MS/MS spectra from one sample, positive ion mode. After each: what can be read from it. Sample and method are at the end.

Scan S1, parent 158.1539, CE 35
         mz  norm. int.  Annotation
    158.154         100 C9H20NO+ precursor
     58.065          40 C3H8N+ (loss of C6H12O)
     85.065          11 C5H9O+ (loss of C4H11N)
     57.070           8 C4H9+ (loss of C5H11NO)
    123.117           6 C9H15+ (loss of H2O + NH3)
    102.091           4 C5H12NO+ (loss of C4H8)
    143.074           3
     81.070           3 C6H9+ (loss of C3H11NO)
     70.065           3 C4H8N+ (loss of C5H12O)
     98.060           2
     55.054           2 C4H7+ (loss of C5H13NO)
     95.086           2 C7H11+ (loss of C2H9NO)
     75.945           2
     77.949           2
ID: [M+H]+ of C9H19NO; a weak lead is 2,2,6,6-Tetramethyl-4-piperidinol, CC1(C)CC(O)CC(C)(C)N1 or something close to it. (p = 0.52) The spectrum may be mixed. Eluted at 5.1 min.
Ranked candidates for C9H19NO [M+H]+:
2,2,6,6-Tetramethyl-4-piperidinol, CC1(C)CC(O)CC(C)(C)N1 0.44
something else 0.56

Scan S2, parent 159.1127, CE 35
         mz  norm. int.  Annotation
    131.118         100 C6H15N2O+ (loss of CO)
    159.113          25 C7H15N2O2+ precursor
     88.076          15 C4H10NO+ (loss of C3H5NO)
     70.065          10 C4H8N+ (loss of C3H7NO2)
     98.060           4
     84.081           4
    113.107           4
ID: [M+H]+ of C7H14N2O2, probably 4-(2-hydroxyethyl)piperazine-1-carbaldehyde, O=CN1CCN(CCO)CC1. (p = 0.74). Eluted at 5.2 min.
Ranked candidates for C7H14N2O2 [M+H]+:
4-(2-hydroxyethyl)piperazine-1-carbaldehyde, O=CN1CCN(CCO)CC1 0.74
1-(2-hydroxyethyl)-3-methylpiperazin-2-one, CC1NCCN(CCO)C1=O 0.03
something else 0.23

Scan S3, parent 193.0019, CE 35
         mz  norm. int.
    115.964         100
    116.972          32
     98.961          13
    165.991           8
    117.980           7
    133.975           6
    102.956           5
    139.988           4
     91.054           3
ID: Likely inorganic or metal-containing ion. (p = 0.80). Eluted at 5.2 min.

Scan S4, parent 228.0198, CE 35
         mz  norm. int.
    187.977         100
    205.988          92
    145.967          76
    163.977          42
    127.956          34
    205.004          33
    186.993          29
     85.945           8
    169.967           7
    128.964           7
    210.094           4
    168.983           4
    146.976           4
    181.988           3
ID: Likely inorganic or metal-containing ion. (p = 0.80). Eluted at 5.1 min.

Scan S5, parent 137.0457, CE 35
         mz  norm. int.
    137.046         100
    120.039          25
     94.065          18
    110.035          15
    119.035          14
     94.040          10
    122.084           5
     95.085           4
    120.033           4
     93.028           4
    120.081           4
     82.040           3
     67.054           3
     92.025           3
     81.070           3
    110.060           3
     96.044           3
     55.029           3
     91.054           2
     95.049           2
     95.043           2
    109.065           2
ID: C5H5N4O+; most likely C5H4N4O as [M+H]+. No structure assigned. The spectrum may be mixed. Eluted at 5.1 min.

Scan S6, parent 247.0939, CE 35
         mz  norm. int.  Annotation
    136.062         100 C5H6N5+ (loss of C5H5NO2)
    247.094          20 C10H11N6O2+ precursor
    159.092           4
ID: Ion formula C10H11N6O2+; adduct and structure open. A better scan would help confirm this. (p = 0.93). Eluted at 5.2 min.
Ranked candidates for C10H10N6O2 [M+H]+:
Nc1ncnc2c1ncn2C1CCC(=O)NC1=O (in silico) 0.08
O=C1CCC(C(=O)Nc2ncnc3nc[nH]c23)N1 (in silico) 0.04
something else 0.88

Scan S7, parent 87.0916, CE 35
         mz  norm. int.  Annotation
     87.092         100 C4H11N2+ precursor
     70.065          15 C4H8N+ (loss of NH3)
     59.060          12 C2H7N2+ (loss of C2H4)
     60.044           3
ID: C4H11N2+; most likely C4H10N2 as [M+H]+. No structure assigned. (p = 0.88). Eluted at 5.1 min.
Ranked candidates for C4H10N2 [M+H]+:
Piperazine, C1CNCCN1 0.23
2-methylazetidin-2-amine, CC1(N)CCN1 0.05
pyrrolidin-3-amine, NC1CCNC1 0.04
something else 0.68

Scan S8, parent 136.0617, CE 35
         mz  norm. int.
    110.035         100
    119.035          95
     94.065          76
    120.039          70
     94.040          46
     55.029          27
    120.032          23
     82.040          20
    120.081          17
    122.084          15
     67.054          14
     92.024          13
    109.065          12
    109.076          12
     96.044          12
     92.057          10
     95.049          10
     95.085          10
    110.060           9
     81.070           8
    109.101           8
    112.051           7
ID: Ion formula C5H6N5+; adduct and structure open. Some main peaks are unassigned, so the spectrum may be mixed. Eluted at 5.2 min.

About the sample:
Species: Homo sapiens
MS platform: Thermo Orbitrap Fusion Lumos Tribrid
This injection: clinical group: leukemia; method: HILIC positive mode; material: pre-infusion CD19 CAR-T cells; outcome: Long term responders; sample source: CAR-T cells
Dataset: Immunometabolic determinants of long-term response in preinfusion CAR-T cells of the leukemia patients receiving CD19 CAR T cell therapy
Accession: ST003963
